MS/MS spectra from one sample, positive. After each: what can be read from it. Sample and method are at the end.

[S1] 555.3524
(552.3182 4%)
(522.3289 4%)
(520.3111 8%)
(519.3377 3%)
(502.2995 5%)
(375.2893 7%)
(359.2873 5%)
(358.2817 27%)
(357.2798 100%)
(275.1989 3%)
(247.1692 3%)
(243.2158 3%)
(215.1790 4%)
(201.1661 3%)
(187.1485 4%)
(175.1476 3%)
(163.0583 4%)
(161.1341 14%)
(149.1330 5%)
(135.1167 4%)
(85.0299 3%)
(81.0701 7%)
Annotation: Low-mass fragments fit 149.1330 C11H17+, 81.0701 C6H9+. RT 6.0 min.

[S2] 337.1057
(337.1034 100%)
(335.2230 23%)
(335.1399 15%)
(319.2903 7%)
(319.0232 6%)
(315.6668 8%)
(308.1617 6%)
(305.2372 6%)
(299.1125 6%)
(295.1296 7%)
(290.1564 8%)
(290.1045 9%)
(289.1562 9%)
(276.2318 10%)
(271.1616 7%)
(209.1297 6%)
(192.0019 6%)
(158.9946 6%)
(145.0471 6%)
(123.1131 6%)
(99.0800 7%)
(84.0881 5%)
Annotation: Unknown. RT 6.4 min.

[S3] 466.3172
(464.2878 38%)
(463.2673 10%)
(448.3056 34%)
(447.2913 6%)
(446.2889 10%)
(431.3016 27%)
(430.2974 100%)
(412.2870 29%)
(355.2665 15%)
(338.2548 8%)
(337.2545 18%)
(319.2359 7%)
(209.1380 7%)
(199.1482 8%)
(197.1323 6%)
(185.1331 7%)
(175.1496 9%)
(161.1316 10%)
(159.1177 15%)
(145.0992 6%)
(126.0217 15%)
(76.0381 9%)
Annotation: [M+H]+ of C26H43NO6; a weak lead is glycohyocholic acid, CC(CCC(=O)NCC(=O)O)C1CCC2C3C(O)C(O)C4CC(O)CCC4(C)C3CCC12C or something close to it. Class: Steroids and steroid derivatives. Confidence 0.55. RT 5.6 min.
Fragment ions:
159.1177 C12H15+
185.1331 C14H17+
197.1323 C15H17+
199.1482 C15H19+
209.1380 C9H21O5+
337.2545 C24H33O+
338.2548 C16H36NO6+
412.2870 C26H38NO3+ (loss of 3 H2O)
430.2974 C26H40NO4+ (loss of 2 H2O)
448.3056 C26H42NO5+ (loss of H2O)

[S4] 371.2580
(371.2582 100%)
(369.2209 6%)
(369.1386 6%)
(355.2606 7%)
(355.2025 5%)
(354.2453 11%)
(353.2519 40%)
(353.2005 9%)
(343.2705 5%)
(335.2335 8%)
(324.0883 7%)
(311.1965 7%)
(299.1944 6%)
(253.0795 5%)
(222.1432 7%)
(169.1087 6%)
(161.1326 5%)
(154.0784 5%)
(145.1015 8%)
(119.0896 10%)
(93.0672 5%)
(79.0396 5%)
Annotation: The ion is C24H35O3+. RT 6.3 min.

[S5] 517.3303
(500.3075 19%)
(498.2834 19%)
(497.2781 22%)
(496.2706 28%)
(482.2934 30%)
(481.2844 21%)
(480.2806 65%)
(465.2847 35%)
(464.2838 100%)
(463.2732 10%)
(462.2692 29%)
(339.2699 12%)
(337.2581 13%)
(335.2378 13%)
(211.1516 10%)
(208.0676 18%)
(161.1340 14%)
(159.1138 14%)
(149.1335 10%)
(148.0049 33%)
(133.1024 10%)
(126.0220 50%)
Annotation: [M+NH4]+ of C26H45NO6S; a weak lead is Taurodeoxycholic acid, CC(CCC(=O)NCCS(=O)(=O)O)C1CCC2C3CCC4CC(O)CCC4(C)C3CC(O)C12C or something close to it. RT 5.3 min.

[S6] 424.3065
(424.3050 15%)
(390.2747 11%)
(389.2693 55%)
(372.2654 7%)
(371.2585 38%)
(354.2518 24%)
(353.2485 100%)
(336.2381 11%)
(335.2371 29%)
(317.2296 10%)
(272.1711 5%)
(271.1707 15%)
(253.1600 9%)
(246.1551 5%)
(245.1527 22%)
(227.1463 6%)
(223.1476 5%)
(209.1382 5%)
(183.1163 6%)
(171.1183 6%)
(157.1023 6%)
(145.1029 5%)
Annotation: [M+NH4]+ of C24H38O5; probably 7-Ketodeoxycholic acid, CC(CCC(=O)O)C1CCC2C3C(=O)CC4CC(O)CCC4(C)C3CC(O)C12C or a near isomer. Class: Steroids and steroid derivatives. Confidence 0.85. RT 6.2 min.
Fragment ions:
157.1023 C12H13+
183.1163 C14H15+
209.1382 C9H21O5+
223.1476 C17H19+
335.2371 C24H31O+ (loss of H11NO4)
353.2485 C24H33O2+ (loss of H9NO3)
371.2585 C24H35O3+ (loss of 2 H2O + NH3)
389.2693 C24H37O4+ (loss of H2O + NH3)
424.3050 C24H42NO5+ (precursor)
Candidates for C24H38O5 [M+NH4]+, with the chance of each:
7-Ketodeoxycholic acid, CC(CCC(=O)O)C1CCC2C3C(=O)CC4CC(O)CCC4(C)C3CC(O)C12C 32%
not listed 68%

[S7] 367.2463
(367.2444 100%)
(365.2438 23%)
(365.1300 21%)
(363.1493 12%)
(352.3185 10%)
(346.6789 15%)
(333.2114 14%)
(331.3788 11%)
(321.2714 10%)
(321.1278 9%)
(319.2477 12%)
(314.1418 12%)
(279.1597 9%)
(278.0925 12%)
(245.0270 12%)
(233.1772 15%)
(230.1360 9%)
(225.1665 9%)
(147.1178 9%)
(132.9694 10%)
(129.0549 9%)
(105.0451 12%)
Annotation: Low-mass fragments fit 147.1178 C11H15+, 129.0549 C6H9O3+, 105.0451 C6H5N2+. RT 6.8 min.

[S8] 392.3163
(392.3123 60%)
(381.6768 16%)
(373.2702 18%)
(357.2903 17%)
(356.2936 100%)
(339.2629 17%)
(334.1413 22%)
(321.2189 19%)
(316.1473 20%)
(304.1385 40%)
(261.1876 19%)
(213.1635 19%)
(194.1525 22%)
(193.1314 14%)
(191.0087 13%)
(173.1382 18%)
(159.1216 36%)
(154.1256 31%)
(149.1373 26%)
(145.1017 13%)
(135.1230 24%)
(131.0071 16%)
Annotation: Precursor loses 2 H2O to 356.2936. Low-mass fragments fit 145.1017 C11H13+. RT 5.9 min.

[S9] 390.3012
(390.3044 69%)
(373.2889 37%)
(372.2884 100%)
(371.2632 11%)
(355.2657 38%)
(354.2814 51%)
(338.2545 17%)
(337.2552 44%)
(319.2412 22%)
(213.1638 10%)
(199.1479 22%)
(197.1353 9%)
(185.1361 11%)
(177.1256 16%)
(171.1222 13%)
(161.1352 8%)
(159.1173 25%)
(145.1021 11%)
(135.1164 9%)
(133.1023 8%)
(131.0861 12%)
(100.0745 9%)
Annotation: Precursor loses 2 H2O to 354.2814. Low-mass fragments fit 159.1173 C12H15+, 145.1021 C11H13+, 135.1164 C10H15+, 133.1023 C10H13+, 131.0861 C10H11+. RT 5.6 min.

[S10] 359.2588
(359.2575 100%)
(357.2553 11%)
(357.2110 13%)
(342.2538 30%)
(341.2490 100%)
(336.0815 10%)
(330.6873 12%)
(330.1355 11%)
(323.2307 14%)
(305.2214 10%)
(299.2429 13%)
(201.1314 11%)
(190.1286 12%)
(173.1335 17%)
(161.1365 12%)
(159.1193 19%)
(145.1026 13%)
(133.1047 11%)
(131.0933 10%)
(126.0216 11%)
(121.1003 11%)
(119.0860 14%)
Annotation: The ion is C23H35O3+. RT 5.7 min.

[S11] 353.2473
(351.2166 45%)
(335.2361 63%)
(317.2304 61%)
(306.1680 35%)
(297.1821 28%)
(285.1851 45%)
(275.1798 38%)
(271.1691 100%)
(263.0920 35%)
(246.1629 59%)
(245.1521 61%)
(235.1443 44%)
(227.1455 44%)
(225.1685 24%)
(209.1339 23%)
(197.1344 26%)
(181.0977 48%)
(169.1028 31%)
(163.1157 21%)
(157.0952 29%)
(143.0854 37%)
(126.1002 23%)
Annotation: Precursor loses H2O to 335.2361, C5H8 to 285.1851. Low-mass fragments fit 143.0854 C11H11+. RT 6.2 min.

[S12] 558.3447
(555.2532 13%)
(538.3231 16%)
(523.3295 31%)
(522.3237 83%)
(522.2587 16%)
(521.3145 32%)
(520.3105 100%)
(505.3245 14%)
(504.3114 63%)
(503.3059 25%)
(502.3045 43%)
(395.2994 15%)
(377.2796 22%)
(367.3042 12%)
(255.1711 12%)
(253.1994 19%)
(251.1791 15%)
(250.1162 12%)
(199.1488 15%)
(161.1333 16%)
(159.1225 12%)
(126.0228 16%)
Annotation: Likely formula C29H51NO7S ([M+H]+, ion C29H52NO7S+). A better scan would help confirm this. Confidence 0.90. RT 5.9 min.
Fragment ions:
126.0228 C2H8NO3S+
161.1333 C12H17+
199.1488 C15H19+
251.1791 C19H23+
253.1994 C16H29S+
367.3042 C23H43OS+
503.3059 C26H47O7S+ (loss of C3H5N)
505.3245 C29H47NO4S+•
522.3237 C29H48NO5S+ (loss of 2 H2O)

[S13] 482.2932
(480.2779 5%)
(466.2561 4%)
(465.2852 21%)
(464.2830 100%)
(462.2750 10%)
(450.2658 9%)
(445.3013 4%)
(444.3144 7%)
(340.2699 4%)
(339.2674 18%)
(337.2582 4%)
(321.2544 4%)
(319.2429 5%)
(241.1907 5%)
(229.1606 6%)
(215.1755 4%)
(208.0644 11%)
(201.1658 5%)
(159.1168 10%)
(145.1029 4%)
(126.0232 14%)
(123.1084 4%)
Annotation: Precursor loses H2O to 464.2830. Low-mass fragments fit 159.1168 C12H15+. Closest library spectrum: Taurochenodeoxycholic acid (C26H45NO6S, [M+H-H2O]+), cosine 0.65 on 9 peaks; too weak to name it. RT 5.9 min.

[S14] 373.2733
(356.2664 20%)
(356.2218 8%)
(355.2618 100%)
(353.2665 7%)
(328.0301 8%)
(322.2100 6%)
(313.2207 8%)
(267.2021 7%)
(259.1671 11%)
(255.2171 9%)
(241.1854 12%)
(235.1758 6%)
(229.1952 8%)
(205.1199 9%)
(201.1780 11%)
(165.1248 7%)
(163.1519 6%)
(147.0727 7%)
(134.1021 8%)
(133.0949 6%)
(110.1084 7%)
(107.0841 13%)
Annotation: Ion formula probably C24H37O3+. RT 5.8 min.

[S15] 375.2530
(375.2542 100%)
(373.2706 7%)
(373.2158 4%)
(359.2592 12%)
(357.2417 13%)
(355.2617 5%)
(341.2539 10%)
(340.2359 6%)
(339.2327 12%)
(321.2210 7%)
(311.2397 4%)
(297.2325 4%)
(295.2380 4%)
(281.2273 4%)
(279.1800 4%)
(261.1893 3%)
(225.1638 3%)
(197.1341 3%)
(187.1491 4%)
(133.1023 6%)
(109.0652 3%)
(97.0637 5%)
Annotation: The ion is C23H35O4+. RT 6.5 min.

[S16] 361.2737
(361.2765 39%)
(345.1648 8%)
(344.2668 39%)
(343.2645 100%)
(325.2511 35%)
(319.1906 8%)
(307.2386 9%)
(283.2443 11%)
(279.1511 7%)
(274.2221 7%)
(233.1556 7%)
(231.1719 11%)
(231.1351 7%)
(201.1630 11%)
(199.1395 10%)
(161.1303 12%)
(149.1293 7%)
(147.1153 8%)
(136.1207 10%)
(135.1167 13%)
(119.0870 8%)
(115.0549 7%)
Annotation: The ion is C23H37O3+. RT 6.6 min.

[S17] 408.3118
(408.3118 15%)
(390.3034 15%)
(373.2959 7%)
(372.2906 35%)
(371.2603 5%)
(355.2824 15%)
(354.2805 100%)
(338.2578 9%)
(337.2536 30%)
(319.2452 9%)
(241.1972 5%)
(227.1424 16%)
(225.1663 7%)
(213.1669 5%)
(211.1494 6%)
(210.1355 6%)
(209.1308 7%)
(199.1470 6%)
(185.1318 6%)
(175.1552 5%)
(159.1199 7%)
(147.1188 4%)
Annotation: Likely formula C24H41NO4 ([M+H]+, ion C24H42NO4+). A better scan would help confirm this. Confidence 0.77. RT 6.1 min.
Fragment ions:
211.1494 C16H19+
337.2536 C24H33O+ (loss of H9NO3)
354.2805 C24H36NO+ (loss of 3 H2O)
372.2906 C24H38NO2+ (loss of 2 H2O)
408.3118 C24H42NO4+ (precursor)
Candidates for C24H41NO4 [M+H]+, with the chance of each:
CC(CCC(N)=O)C1CCC2C3C(O)CC4CC(O)CCC4(C)C3CC(O)C12C 21%
CC(CCC(N)=O)C1CCC2C3C(O)C(O)C4CC(O)CCC4(C)C3CCC12C (in silico) 3%
not listed 76%

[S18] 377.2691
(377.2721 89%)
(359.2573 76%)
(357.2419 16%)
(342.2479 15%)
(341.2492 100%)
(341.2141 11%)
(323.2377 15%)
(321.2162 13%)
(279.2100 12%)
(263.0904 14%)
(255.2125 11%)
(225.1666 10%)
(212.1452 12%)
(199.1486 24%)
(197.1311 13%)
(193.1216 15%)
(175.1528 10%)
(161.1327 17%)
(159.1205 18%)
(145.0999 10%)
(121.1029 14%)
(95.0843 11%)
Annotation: Precursor loses H2O to 359.2573, 2 H2O to 341.2492, 3 H2O to 323.2377. Candidate ion formulas, none certain: C23H37O4+ (score 0.92, explains 50%). Assuming C23H37O4+: peaks explained: 359.2573 C23H35O3+, 341.2492 C23H33O2+, 323.2377 C23H31O+, 279.2100 C21H27+, 255.2125 C19H27+, 199.1486 C15H19+, 161.1327 C12H17+. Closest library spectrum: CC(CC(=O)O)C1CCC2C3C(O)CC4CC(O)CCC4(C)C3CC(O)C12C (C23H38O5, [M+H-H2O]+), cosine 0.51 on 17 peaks; too weak to name it. RT 5.7 min.

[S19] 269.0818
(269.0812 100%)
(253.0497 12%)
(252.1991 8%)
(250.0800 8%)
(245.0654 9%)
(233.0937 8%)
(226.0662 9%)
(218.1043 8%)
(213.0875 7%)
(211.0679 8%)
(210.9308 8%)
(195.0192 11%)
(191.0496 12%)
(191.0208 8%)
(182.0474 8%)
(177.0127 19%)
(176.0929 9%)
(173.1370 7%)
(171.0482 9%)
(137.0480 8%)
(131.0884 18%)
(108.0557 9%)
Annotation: Ion formula probably C16H13O4+. RT 6.0 min.

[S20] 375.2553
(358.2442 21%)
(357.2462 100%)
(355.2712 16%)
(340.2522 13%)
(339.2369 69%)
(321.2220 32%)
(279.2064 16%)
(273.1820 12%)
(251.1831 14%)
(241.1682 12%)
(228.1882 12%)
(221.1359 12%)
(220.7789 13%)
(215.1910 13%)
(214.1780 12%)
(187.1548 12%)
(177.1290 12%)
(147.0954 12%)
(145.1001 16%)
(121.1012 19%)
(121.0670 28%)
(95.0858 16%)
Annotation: Precursor loses 3 H2O to 321.2220. Low-mass fragments fit 121.1012 C9H13+, 95.0858 C7H11+. RT 6.9 min.

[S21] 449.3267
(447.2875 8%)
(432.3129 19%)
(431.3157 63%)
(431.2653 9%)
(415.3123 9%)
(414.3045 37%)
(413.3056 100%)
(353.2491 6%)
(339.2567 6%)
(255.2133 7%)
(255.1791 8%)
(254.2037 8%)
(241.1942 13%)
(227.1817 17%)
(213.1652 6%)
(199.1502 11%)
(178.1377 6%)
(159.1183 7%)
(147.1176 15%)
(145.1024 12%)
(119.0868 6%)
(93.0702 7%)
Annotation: Likely formula C27H44O5 ([M+H]+, ion C27H45O5+). Class: Steroids and steroid derivatives. Confidence 0.78. RT 6.7 min.
Fragment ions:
93.0702 C7H9+
145.1024 C11H13+
147.1176 C11H15+
213.1652 C16H21+
353.2491 C24H33O2+ (loss of C3H12O3)
413.3056 C27H41O3+ (loss of 2 H2O)
431.3157 C27H43O4+ (loss of H2O)

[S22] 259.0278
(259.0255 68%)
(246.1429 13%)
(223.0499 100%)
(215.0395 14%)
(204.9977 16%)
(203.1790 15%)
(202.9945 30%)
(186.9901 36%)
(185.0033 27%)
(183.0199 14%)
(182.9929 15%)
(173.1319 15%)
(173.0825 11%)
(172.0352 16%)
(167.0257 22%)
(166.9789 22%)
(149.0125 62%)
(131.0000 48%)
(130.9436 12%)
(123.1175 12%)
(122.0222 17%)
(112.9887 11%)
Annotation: Reads as iron adduct ion (FeC9H15O5+). A better scan would help confirm this. Confidence 0.57. RT 6.7 min.

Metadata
Species: Mus musculus
Instrument: maXis
Preparation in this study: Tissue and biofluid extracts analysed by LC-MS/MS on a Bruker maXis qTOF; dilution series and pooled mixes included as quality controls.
Sample metadata: treatment: saline, Streptococcus; material: liver
Data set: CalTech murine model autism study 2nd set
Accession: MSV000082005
